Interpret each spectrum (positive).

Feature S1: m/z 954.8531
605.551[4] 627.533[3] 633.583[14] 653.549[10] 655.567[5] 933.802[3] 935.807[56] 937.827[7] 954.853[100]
Composition C61H112NO6+; not identified further. Retention time: 646 s.

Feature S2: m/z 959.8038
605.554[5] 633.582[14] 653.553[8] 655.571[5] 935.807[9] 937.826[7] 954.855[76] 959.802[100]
Tentative composition C61H108NaO6+. Retention time: 646 s.

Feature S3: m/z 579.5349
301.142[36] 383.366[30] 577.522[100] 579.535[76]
Formula candidates: C37H71O4+ (77% of fragment height). Retention time: 647 s.

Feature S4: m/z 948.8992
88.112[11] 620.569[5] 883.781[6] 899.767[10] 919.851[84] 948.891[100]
Tentative composition C60H118NO6+. Class: Glycerolipids. Retention time: 649 s.

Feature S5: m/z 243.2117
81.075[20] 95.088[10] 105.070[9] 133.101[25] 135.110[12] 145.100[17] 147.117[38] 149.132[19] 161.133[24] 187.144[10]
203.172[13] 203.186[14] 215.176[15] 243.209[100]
Tentative composition C18H27+. Retention time: 655 s.
Assigned peaks: 243.209 C18H27+ precursor | 161.133 C12H17+ (loss of C6H10) | 149.132 C11H17+ (loss of C7H10) | 147.117 C11H15+ (loss of C7H12) | 145.100 C11H13+ (loss of C7H14) | 133.101 C10H13+ | 105.070 C8H9+

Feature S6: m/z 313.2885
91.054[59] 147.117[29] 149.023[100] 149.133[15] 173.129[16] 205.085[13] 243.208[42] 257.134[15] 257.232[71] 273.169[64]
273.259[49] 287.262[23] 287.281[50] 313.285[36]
Fragments with one fitting formula: 149.133 C11H17+, 147.117 C11H15+, 91.054 C7H7+. Retention time: 655 s.

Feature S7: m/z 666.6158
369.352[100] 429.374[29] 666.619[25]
Tentative composition C45H80NO2+. This scan alone may not settle the call. Retention time: 660 s.
Assigned peaks: 666.619 C45H80NO2+ precursor | 429.374 C29H49O2+ | 369.352 C27H45+

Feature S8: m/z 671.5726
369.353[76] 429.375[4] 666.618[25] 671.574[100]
Tentatively the lipid CE 18:2 (C45H76O2, [M+Na]+). This ion alone may not settle the call. Retention time: 660 s.
Assigned peaks: 671.574 C45H76NaO2+ precursor | 429.375 C29H49O2+ | 369.353 C27H45+

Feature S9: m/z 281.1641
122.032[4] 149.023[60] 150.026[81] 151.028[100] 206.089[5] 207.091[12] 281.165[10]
Tentative composition C16H23O4+. What was isolated is the M+2 isotope of that ion. Retention time: 665 s.

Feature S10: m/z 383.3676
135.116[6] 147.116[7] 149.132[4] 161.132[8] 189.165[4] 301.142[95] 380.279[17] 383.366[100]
Tentative composition C28H47+. This scan alone may not settle the call. Much of the strong signal is not assigned to this ion. Retention time: 665 s.

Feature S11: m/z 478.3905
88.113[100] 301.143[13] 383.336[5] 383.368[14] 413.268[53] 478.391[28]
Tentative composition C29H52NO4+. This scan alone may not settle the call. Retention time: 666 s.
Assigned peaks: 478.391 C29H52NO4+ precursor | 383.368 C28H47+ (loss of CH5NO4) | 88.113 C5H14N+

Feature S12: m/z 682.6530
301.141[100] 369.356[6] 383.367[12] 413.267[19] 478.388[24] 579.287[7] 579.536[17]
Likely formula C46H80O2 ([M+NH4]+, ion C46H84NO2+). Much of the strong signal is not assigned to this ion. Retention time: 666 s.

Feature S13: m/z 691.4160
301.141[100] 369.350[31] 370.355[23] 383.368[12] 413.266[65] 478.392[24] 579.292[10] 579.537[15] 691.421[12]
Tentative composition C40H60NaO8+. Retention time: 666 s.
Assigned peaks: 691.421 C40H60NaO8+ precursor | 579.292 C32H44NaO8+ | 383.368 C28H47+

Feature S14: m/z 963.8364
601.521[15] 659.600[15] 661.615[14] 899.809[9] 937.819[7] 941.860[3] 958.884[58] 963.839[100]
Tentative composition C61H112NaO6+. Retention time: 667 s.

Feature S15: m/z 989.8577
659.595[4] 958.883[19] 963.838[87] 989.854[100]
Tentative composition C63H114NaO6+. This ion alone may not settle the call. Retention time: 667 s.

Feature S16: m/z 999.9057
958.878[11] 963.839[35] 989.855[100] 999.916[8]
Tentative composition C63H119N2O6+. This ion alone may not settle the call. Much of the strong signal is not assigned to this ion. Retention time: 667 s.

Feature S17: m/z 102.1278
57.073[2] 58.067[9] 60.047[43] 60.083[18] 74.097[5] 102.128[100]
Tentative composition C6H16N+. Possibly formed in the source. Retention time: 667 s.

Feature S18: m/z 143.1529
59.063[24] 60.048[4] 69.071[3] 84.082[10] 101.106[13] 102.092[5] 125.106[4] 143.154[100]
Precursor loses C3H6 to 101.106. Fragments with one fitting formula: 101.106 C5H13N2+. Retention time: 667 s.

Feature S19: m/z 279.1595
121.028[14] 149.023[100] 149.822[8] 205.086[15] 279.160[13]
Likely Dibutyl phthalate, CCCCOC(=O)c1ccccc1C(=O)OCCCC or a close isomer (C16H22O4, [M+H]+). Class: Benzene and substituted derivatives. Retention time: 668 s.
Ranked candidates for C16H22O4 [M+H]+: Dibutyl phthalate, CCCCOC(=O)c1ccccc1C(=O)OCCCC, p=75% | Diisobutyl phthalate, CC(C)COC(=O)c1ccccc1C(=O)OCC(C)C, p=5% | not listed, p=20%
Assigned peaks: 279.160 C16H23O4+ precursor | 205.086 C12H13O3+ (loss of C4H10O) | 149.023 C8H5O3+ | 121.028 C7H5O2+

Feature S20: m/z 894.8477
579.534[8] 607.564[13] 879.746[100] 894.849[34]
Composition C56H112NO6+; not identified further. Much of the strong signal is not assigned to this ion. Retention time: 669 s.

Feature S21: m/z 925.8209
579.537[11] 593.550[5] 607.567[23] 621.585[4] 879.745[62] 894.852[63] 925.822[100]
Tentative composition C58H110NaO6+. Retention time: 669 s.

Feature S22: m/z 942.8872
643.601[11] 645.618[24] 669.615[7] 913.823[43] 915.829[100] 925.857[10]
Tentative composition C61H116NO5+. Retention time: 674 s.

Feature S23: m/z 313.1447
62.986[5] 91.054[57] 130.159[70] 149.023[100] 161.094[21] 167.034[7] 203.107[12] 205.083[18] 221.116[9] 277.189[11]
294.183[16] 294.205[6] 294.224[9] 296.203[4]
Tentatively Benzyl butyl phthalate, CCCCOC(=O)c1ccccc1C(=O)OCc1ccccc1 or a related isomer (C19H20O4, [M+H]+). Class: Benzene and substituted derivatives. Retention time: 675 s.
Ranked candidates for C19H20O4 [M+H]+: Benzyl butyl phthalate, CCCCOC(=O)c1ccccc1C(=O)OCc1ccccc1, p=56% | not listed, p=44%
Assigned peaks: 221.116 C13H17O3+ (loss of C6H4O) | 203.107 C13H15O2+ | 167.034 C8H7O4+ | 149.023 C8H5O3+ | 91.054 C7H7+

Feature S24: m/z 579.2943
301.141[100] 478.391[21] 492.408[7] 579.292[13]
Tentative composition C32H44NaO8+. Retention time: 676 s.

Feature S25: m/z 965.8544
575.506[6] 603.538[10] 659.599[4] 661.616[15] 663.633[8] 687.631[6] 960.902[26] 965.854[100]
Composition C61H114NaO6+; not identified further. Class: Glycerolipids. This ion alone may not settle the call. Retention time: 677 s.
Assigned peaks: 965.854 C61H114NaO6+ precursor | 687.631 C45H83O4+ | 663.633 C43H83O4+ | 661.616 C43H81O4+ | 603.538 C39H71O4+ | 575.506 C37H67O4+

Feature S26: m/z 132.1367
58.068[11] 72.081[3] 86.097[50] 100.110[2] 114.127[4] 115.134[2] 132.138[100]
Fragments with one fitting formula: 114.127 C7H16N+, 86.097 C5H12N+, 72.081 C4H10N+. Retention time: 678 s.

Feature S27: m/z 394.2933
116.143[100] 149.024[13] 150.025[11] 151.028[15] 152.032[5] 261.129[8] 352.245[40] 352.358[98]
Precursor loses C3H6 to 352.245. Fragments with one fitting formula: 116.143 C7H18N+. Retention time: 679 s.

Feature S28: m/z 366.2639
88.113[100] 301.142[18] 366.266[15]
Tentative composition C21H36NO4+. This scan alone may not settle the call. Retention time: 681 s.
Ranked candidates for C21H32O4 [M+NH4]+: CC(=O)C1(O)CCC2C3CCC4CC(O)CCC4(C)C3C(=O)CC21C, p=21% | not listed, p=79%
Assigned peaks: 366.266 C21H36NO4+ precursor | 88.113 C5H14N+

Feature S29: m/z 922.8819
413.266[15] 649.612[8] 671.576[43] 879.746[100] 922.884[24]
Composition C58H116NO6+; not identified further. Much of the strong signal is not assigned to this ion. Retention time: 682 s.

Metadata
Method: QTOF positive mode
Run type: pooled QC
Dataset: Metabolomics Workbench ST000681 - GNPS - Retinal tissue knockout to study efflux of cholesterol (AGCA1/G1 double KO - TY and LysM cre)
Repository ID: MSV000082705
